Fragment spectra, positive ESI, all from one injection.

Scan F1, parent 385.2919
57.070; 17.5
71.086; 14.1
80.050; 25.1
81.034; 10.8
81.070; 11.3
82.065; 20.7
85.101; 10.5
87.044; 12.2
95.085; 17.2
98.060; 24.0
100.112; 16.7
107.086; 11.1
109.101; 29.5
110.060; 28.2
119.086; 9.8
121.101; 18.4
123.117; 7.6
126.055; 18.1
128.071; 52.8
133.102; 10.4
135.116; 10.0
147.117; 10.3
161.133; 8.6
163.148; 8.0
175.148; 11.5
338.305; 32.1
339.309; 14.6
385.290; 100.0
Ion formula C20H42NaO5+; adduct and structure open. Class: Organooxygen compounds. This ion alone may not settle the call. Confidence 0.94. It comes off at 298 s.
Peaks:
57.070 C4H9+
71.086 C5H11+
81.034 C5H5O+
81.070 C6H9+
85.101 C6H13+
87.044 C4H7O2+
95.085 C7H11+
107.086 C8H11+
109.101 C8H13+
119.086 C9H11+
121.101 C9H13+
123.117 C9H15+
133.102 C10H13+
135.116 C10H15+
147.117 C11H15+
161.133 C12H17+
163.148 C12H19+
175.148 C13H19+
385.290 C20H42NaO5+ (precursor)

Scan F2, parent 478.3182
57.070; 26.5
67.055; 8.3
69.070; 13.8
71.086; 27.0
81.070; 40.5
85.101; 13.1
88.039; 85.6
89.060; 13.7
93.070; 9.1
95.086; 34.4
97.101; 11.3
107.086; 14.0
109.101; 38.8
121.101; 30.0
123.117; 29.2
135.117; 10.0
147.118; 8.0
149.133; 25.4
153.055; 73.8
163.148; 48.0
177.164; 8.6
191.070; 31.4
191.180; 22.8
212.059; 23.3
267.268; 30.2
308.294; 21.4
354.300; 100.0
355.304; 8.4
Ranked ion formulas (unconfirmed): C24H48NO6S+ 0.78; C27H44NO6+ 0.10. Under C24H48NO6S+: peaks explained: 354.300 C21H40NO3+, 308.294 C20H38NO+, 267.268 C18H35O+, 212.059 C6H14NO5S+, 191.180 C14H23+, 191.070 C11H11O3+, 177.164 C13H21+, 163.148 C12H19+, 153.055 C8H9O3+, 149.133 C11H17+, 147.118 C11H15+, 135.117 C10H15+, 123.117 C9H15+, 121.101 C9H13+, 109.101 C8H13+, 107.086 C8H11+, 97.101 C7H13+, 95.086 C7H11+, 93.070 C7H9+, 88.039 C3H6NO2+, 85.101 C6H13+, 81.070 C6H9+, 71.086 C5H11+, 69.070 C5H9+, 67.055 C5H7+, 57.070 C4H9+. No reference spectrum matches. It comes off at 287 s.

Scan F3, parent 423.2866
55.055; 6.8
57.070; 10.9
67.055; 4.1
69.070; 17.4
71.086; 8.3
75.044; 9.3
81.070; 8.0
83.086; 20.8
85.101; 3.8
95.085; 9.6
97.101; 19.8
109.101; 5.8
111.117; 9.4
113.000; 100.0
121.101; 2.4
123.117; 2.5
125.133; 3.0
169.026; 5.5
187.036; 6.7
Likely formula C21H43O6P ([M+H]+, ion C21H44O6P+). Confidence 0.77. It comes off at 302 s.
Peaks:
55.055 C4H7+
57.070 C4H9+
67.055 C5H7+
69.070 C5H9+
71.086 C5H11+
75.044 C3H7O2+
81.070 C6H9+
83.086 C6H11+
95.085 C7H11+
97.101 C7H13+
109.101 C8H13+
111.117 C8H15+
113.000 CH6O4P+
169.026 C4H10O5P+
187.036 C4H12O6P+

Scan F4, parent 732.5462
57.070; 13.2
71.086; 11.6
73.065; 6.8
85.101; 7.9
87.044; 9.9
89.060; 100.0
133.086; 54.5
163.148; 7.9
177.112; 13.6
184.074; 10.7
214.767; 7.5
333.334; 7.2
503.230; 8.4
[M+NH4]+ of C36H74O13; a weak lead is CCCCCCCCCCCCOCCOCCOCCOCCOCCOCCOCCOCCOCCOCCOCCOCCO or something close to it. Class: Organooxygen compounds. Confidence 0.54. It comes off at 291 s.
Peaks:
57.070 C4H9+
71.086 C5H11+
73.065 C4H9O+
85.101 C6H13+
87.044 C4H7O2+
89.060 C4H9O2+
133.086 C6H13O3+
163.148 C12H19+
177.112 C8H17O4+
184.074 C9H12O4+•
Chance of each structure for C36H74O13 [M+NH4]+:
CCCCCCCCCCCCOCCOCCOCCOCCOCCOCCOCCOCCOCCOCCOCCOCCO (0.54)
something else (0.46)

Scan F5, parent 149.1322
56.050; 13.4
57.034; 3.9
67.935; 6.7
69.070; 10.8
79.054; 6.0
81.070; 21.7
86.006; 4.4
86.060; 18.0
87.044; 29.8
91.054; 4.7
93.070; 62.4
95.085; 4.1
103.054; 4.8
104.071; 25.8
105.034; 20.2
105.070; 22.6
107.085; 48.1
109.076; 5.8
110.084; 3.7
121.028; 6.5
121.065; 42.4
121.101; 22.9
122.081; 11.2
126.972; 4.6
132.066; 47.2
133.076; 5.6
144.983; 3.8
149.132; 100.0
Ion formula C11H17+; adduct and structure open. It comes off at 287 s.

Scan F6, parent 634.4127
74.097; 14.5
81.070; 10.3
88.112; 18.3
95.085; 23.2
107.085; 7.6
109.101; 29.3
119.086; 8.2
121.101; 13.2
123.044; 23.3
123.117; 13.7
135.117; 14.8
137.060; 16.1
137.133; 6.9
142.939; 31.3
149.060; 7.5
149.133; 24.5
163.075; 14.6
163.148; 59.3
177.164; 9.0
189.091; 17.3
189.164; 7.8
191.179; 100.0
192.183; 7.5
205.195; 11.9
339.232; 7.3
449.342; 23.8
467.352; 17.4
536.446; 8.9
Low-mass fragments fit 163.148 C12H19+, 149.133 C11H17+, 137.133 C10H17+, 135.117 C10H15+, 123.117 C9H15+, 121.101 C9H13+, 119.086 C9H11+, 109.101 C8H13+, 107.085 C8H11+, 95.085 C7H11+, 88.112 C5H14N+, 81.070 C6H9+, 74.097 C4H12N+. Formula: undetermined. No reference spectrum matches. It comes off at 287 s.

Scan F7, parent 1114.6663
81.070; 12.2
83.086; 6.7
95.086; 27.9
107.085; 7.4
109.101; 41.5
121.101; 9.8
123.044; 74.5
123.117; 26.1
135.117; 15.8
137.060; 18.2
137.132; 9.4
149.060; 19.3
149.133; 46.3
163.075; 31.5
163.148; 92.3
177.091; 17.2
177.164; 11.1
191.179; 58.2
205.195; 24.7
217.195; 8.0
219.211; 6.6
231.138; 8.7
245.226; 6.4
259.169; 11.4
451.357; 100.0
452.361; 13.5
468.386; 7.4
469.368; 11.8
Likely formula C31H48O6S ([2M+NH4]+, ion C62H100NO12S2+). This ion alone may not settle the call. Confidence 0.89. It comes off at 289 s.
Peaks:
81.070 C6H9+
83.086 C6H11+
95.086 C7H11+
107.085 C8H11+
109.101 C8H13+
121.101 C9H13+
123.044 C7H7O2+
123.117 C9H15+
135.117 C10H15+
137.060 C8H9O2+
137.132 C10H17+
149.060 C9H9O2+
149.133 C11H17+
163.075 C10H11O2+
163.148 C12H19+
177.091 C11H13O2+
177.164 C13H21+
191.179 C14H23+
205.195 C15H25+
217.195 C16H25+
219.211 C16H27+
231.138 C15H19O2+
245.226 C18H29+
259.169 C17H23O2+
451.357 C31H47O2+
469.368 C31H49O3+

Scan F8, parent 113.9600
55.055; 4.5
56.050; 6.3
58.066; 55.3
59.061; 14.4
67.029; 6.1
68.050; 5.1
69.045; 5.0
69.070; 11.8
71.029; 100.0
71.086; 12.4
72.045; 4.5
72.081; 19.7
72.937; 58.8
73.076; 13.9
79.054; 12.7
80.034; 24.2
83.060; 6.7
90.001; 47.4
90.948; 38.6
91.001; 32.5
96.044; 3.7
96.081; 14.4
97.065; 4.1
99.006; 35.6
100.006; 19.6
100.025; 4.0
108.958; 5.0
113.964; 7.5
Formula: undetermined. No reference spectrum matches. It comes off at 295 s.

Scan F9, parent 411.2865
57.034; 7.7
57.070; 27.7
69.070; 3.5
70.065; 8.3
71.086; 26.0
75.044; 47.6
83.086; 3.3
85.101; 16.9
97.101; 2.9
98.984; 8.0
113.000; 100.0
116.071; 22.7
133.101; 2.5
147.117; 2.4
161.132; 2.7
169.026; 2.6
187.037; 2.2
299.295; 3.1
[M+H]+ of C20H43O6P; a weak lead is mlpa(O-16:0), CCCCCCCCCCCCCCCCOCC(O)COP(=O)(O)OC or something close to it. Class: Glycerophospholipids. Confidence 0.62. It comes off at 299 s.
Peaks:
57.034 C3H5O+
57.070 C4H9+
71.086 C5H11+
75.044 C3H7O2+
85.101 C6H13+
98.984 H4O4P+
113.000 CH6O4P+
Chance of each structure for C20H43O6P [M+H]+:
mlpa(O-16:0), CCCCCCCCCCCCCCCCOCC(O)COP(=O)(O)OC (0.62)
something else (0.38)

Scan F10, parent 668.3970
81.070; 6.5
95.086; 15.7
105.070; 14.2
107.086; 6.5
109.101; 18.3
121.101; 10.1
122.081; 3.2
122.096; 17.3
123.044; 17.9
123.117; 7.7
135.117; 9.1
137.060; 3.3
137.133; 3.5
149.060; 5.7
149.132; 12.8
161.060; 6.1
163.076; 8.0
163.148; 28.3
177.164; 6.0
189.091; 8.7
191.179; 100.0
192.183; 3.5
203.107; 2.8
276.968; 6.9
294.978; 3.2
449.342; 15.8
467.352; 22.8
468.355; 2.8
Low-mass fragments fit 163.148 C12H19+, 149.132 C11H17+, 135.117 C10H15+, 123.117 C9H15+, 123.044 C7H7O2+, 122.096 C8H12N+, 121.101 C9H13+, 109.101 C8H13+, 107.086 C8H11+, 105.070 C8H9+, 95.086 C7H11+, 81.070 C6H9+. Formula: undetermined. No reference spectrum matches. It comes off at 294 s.

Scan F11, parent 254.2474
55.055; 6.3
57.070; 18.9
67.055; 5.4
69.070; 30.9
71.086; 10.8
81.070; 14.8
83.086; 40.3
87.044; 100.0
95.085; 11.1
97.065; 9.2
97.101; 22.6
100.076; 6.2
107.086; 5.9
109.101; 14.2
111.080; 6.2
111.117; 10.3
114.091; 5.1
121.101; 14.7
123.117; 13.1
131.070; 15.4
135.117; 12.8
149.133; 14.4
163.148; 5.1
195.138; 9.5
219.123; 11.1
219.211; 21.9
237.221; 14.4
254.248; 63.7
Ion formula C16H32NO+; adduct and structure open. Confidence 0.97. It comes off at 293 s.
Peaks:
55.055 C4H7+
57.070 C4H9+
67.055 C5H7+
69.070 C5H9+
71.086 C5H11+
81.070 C6H9+
83.086 C6H11+
95.085 C7H11+
97.065 C6H9O+
97.101 C7H13+
100.076 C5H10NO+
107.086 C8H11+
109.101 C8H13+
111.080 C7H11O+
111.117 C8H15+
114.091 C6H12NO+
121.101 C9H13+
123.117 C9H15+
135.117 C10H15+
219.211 C16H27+
237.221 C16H29O+
254.248 C16H32NO+ (precursor)

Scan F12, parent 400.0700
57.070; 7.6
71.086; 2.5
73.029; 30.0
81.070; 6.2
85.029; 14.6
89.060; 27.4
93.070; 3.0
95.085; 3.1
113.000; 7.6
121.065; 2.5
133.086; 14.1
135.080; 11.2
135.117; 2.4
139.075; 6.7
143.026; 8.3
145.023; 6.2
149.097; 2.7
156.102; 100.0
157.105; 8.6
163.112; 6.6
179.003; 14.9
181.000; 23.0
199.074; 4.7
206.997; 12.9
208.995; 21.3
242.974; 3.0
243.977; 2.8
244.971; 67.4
Low-mass fragments fit 163.112 C11H15O+, 156.102 C8H14NO2+, 89.060 C4H9O2+, 85.029 C4H5O2+, 81.070 C6H9+, 73.029 C3H5O2+, 57.070 C4H9+. Commonly read as 89.060 (polyethylene glycol unit), though other structures fit. Formula: undetermined. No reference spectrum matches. It comes off at 294 s.

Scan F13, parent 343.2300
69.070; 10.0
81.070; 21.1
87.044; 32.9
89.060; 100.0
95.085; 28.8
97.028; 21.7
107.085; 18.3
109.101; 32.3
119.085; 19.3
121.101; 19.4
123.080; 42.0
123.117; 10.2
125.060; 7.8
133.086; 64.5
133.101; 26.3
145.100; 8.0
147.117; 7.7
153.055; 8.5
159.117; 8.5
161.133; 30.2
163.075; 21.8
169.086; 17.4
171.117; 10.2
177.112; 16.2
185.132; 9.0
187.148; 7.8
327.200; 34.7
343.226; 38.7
Low-mass fragments fit 133.101 C10H13+, 133.086 C6H13O3+, 125.060 C7H9O2+, 123.117 C9H15+, 121.101 C9H13+, 119.085 C9H11+, 109.101 C8H13+, 107.085 C8H11+, 95.085 C7H11+, 89.060 C4H9O2+, 87.044 C4H7O2+, 81.070 C6H9+, 69.070 C5H9+. Commonly read as 133.086 (polyethylene glycol unit), 89.060 (polyethylene glycol unit), though other structures fit. Formula: undetermined. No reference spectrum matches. It comes off at 301 s.

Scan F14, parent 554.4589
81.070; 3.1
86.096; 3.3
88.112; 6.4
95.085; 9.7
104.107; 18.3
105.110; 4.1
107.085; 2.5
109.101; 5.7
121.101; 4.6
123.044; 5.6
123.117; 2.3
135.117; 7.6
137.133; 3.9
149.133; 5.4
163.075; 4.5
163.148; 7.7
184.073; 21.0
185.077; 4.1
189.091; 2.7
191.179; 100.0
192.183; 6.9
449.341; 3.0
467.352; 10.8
Low-mass fragments fit 163.148 C12H19+, 149.133 C11H17+, 135.117 C10H15+, 109.101 C8H13+, 104.107 C5H14NO+, 95.085 C7H11+, 88.112 C5H14N+. Commonly read as 104.107 (choline), though other structures fit. Formula: undetermined. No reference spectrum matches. It comes off at 292 s.

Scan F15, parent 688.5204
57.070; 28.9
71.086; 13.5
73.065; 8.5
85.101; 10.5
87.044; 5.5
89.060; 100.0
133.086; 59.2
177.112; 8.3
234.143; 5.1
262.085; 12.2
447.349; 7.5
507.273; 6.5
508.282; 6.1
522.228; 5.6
[M+NH4]+ of C34H70O12; a weak lead is CCCCCCCCCCCCOCCOCCOCCOCCOCCOCCOCCOCCOCCOCCOCCO or something close to it. Class: Organooxygen compounds. Confidence 0.56. It comes off at 292 s.
Peaks:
57.070 C4H9+
71.086 C5H11+
73.065 C4H9O+
85.101 C6H13+
87.044 C4H7O2+
89.060 C4H9O2+
133.086 C6H13O3+
177.112 C8H17O4+
Chance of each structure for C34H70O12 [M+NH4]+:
CCCCCCCCCCCCOCCOCCOCCOCCOCCOCCOCCOCCOCCOCCOCCO (0.56)
something else (0.44)

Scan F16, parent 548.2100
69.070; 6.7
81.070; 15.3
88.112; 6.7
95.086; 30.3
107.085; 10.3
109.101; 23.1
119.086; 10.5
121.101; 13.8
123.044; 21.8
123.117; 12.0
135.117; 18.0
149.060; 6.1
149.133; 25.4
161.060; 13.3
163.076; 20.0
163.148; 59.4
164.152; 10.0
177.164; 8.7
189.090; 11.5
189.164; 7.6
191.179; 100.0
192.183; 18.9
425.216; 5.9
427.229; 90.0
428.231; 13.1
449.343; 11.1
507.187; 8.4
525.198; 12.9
Low-mass fragments fit 163.148 C12H19+, 149.133 C11H17+, 135.117 C10H15+, 123.117 C9H15+, 121.101 C9H13+, 119.086 C9H11+, 109.101 C8H13+, 107.085 C8H11+, 95.086 C7H11+, 88.112 C5H14N+, 81.070 C6H9+, 69.070 C5H9+. Formula: undetermined. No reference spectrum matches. It comes off at 291 s.

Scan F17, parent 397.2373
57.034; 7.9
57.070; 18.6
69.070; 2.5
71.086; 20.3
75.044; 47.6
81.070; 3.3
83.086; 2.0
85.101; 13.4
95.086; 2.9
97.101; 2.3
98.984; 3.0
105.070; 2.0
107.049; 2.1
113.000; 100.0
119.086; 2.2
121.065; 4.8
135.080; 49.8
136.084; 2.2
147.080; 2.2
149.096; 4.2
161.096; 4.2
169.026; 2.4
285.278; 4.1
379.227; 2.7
Best ion formula, uncertain: C25H33O4+. This scan alone may not settle the call. Confidence 0.72. It comes off at 288 s.
Peaks:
57.034 C3H5O+
57.070 C4H9+
71.086 C5H11+
75.044 C3H7O2+
85.101 C6H13+
121.065 C8H9O+
135.080 C9H11O+
149.096 C10H13O+
161.096 C11H13O+

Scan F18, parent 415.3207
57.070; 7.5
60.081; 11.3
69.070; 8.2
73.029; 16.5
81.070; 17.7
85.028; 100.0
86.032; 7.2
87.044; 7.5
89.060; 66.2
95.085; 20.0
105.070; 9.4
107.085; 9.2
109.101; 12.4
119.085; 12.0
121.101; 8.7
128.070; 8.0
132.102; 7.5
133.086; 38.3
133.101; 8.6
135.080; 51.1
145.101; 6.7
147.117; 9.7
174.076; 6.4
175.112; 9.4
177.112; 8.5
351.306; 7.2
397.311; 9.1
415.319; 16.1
Likely formula C27H42O3 ([M+H]+, ion C27H43O3+). Confidence 0.84. It comes off at 295 s.
Peaks:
57.070 C4H9+
69.070 C5H9+
73.029 C3H5O2+
81.070 C6H9+
85.028 C4H5O2+
87.044 C4H7O2+
95.085 C7H11+
105.070 C8H9+
107.085 C8H11+
109.101 C8H13+
119.085 C9H11+
121.101 C9H13+
133.101 C10H13+
135.080 C9H11O+
145.101 C11H13+
147.117 C11H15+
175.112 C12H15O+
351.306 C26H39+
397.311 C27H41O2+
415.319 C27H43O3+ (precursor)
Chance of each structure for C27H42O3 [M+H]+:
CC(C)=CCCC(C)C1CCC2C1(C)CCC1C23C=CC2(CC(O)CCC12C)OO3 (0.21)
something else (0.79)

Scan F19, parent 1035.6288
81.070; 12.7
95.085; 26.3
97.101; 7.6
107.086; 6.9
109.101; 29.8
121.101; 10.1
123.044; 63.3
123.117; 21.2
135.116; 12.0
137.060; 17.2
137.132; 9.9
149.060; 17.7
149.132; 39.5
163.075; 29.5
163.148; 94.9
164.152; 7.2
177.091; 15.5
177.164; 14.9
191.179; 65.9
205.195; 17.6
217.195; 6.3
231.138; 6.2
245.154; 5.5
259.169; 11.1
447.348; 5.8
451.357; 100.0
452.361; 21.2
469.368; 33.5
Low-mass fragments fit 163.148 C12H19+, 149.132 C11H17+, 137.132 C10H17+, 135.116 C10H15+, 123.117 C9H15+, 121.101 C9H13+, 109.101 C8H13+, 107.086 C8H11+, 97.101 C7H13+, 95.085 C7H11+, 81.070 C6H9+. Formula: undetermined. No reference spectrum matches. It comes off at 292 s.

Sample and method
Source given for the study: environmental samples
Acquired on: Q Exactive
Preparation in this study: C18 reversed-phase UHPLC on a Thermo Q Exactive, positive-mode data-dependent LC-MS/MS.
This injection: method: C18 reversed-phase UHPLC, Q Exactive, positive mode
Study: EMP 500 Metabolomics
